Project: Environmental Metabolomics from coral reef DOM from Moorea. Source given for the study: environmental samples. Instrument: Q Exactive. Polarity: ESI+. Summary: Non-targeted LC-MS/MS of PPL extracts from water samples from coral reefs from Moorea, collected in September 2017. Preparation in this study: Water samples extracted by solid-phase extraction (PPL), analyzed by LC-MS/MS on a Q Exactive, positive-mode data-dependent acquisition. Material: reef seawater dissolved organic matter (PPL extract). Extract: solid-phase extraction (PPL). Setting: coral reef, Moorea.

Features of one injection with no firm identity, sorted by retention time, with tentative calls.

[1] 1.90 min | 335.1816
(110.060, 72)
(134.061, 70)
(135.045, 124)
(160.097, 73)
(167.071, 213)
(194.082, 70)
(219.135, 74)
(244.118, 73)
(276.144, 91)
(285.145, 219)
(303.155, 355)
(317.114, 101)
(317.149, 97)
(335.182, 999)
By mass alone: 167.071 C9H11O3+, 160.097 C7H14NO3+, 110.060 C6H8NO+.

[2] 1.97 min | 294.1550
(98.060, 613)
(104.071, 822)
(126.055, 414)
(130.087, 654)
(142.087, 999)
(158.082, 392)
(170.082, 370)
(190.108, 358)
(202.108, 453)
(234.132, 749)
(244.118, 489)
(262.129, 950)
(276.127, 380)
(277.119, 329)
By mass alone: 158.082 C7H12NO3+, 142.087 C7H12NO2+, 130.087 C6H12NO2+, 104.071 C4H10NO2+, 98.060 C5H8NO+.

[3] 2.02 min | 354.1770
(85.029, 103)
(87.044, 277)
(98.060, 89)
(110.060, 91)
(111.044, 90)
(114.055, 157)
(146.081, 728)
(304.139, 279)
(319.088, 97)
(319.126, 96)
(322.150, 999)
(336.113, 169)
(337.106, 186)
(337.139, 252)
By mass alone: 146.081 C6H12NO3+, 114.055 C5H8NO2+, 111.044 C6H7O2+, 110.060 C6H8NO+, 98.060 C5H8NO+, 87.044 C4H7O2+, 85.029 C4H5O2+.

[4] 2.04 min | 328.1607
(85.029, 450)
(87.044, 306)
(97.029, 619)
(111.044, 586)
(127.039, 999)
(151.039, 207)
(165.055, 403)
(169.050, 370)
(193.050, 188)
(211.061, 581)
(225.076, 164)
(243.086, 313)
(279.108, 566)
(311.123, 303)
By mass alone: 127.039 C6H7O3+, 111.044 C6H7O2+, 97.029 C5H5O2+, 87.044 C4H7O2+, 85.029 C4H5O2+.

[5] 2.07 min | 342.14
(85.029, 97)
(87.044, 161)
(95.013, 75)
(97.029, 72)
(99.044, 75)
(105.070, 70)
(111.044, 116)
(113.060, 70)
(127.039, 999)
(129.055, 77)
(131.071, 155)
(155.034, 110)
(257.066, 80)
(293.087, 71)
By mass alone: 131.071 C6H11O3+, 129.055 C6H9O3+, 127.039 C6H7O3+, 113.060 C6H9O2+, 111.044 C6H7O2+, 105.070 C8H9+, 99.044 C5H7O2+, 97.029 C5H5O2+, 95.013 C5H3O2+, 87.044 C4H7O2+, 85.029 C4H5O2+.

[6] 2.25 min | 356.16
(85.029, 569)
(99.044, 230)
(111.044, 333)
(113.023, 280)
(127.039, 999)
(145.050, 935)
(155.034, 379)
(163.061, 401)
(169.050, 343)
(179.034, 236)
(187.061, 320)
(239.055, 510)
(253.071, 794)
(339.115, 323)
By mass alone: 169.050 C8H9O4+, 163.061 C6H11O5+, 155.034 C7H7O4+, 145.050 C6H9O4+, 127.039 C6H7O3+, 113.023 C5H5O3+, 111.044 C6H7O2+, 99.044 C5H7O2+, 85.029 C4H5O2+.

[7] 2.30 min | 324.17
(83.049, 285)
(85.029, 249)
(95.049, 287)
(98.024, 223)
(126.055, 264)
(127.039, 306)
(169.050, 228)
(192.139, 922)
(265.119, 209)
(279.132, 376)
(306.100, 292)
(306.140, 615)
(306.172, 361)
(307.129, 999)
By mass alone: 126.055 C6H8NO2+, 98.024 C4H4NO2+, 95.049 C6H7O+, 85.029 C4H5O2+, 83.049 C5H7O+.

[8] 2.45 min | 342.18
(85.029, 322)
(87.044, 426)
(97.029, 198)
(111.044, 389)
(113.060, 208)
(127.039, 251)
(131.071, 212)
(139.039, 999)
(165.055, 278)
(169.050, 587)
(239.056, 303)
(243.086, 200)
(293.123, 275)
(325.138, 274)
By mass alone: 139.039 C7H7O3+, 131.071 C6H11O3+, 127.039 C6H7O3+, 113.060 C6H9O2+, 111.044 C6H7O2+, 97.029 C5H5O2+, 87.044 C4H7O2+, 85.029 C4H5O2+.

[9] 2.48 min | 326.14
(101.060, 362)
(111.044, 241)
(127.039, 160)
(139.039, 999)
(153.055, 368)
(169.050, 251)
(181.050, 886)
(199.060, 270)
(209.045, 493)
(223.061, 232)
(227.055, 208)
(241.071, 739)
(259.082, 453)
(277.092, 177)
By mass alone: 169.050 C8H9O4+, 153.055 C8H9O3+, 139.039 C7H7O3+, 127.039 C6H7O3+, 111.044 C6H7O2+, 101.060 C5H9O2+.

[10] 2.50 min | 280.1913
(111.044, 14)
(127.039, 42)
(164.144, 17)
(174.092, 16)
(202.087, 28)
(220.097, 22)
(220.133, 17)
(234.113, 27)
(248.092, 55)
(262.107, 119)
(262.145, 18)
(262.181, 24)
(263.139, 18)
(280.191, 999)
Likely calcium adduct ion: CaC10H30N3O3+. (p = 0.55)

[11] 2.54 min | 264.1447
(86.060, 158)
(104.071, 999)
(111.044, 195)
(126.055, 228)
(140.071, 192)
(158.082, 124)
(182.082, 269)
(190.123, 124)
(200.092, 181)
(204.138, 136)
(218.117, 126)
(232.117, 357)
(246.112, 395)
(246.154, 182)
By mass alone: 104.071 C4H10NO2+, 86.060 C4H8NO+.

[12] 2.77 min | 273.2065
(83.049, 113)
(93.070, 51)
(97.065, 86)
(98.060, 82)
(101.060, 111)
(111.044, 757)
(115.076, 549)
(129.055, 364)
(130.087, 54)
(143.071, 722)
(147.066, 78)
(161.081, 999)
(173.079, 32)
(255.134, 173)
By mass alone: 161.081 C7H13O4+, 147.066 C6H11O4+, 143.071 C7H11O3+, 129.055 C6H9O3+, 115.076 C6H11O2+, 101.060 C5H9O2+, 97.065 C6H9O+, 83.049 C5H7O+.

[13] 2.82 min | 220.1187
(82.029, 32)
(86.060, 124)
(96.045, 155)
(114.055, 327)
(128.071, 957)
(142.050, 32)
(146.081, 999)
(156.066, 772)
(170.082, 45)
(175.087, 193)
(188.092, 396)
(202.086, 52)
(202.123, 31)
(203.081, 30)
By mass alone: 146.081 C6H12NO3+, 128.071 C6H10NO2+, 114.055 C5H8NO2+, 86.060 C4H8NO+.

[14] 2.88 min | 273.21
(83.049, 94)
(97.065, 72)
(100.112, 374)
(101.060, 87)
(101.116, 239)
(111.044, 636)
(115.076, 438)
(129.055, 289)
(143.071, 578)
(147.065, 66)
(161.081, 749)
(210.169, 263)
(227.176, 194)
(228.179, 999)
By mass alone: 100.112 C6H14N+.

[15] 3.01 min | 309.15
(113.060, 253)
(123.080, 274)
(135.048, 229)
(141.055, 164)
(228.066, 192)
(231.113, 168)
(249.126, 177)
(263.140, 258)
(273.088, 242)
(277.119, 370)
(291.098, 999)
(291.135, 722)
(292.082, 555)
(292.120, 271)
By mass alone: 113.060 C6H9O2+.
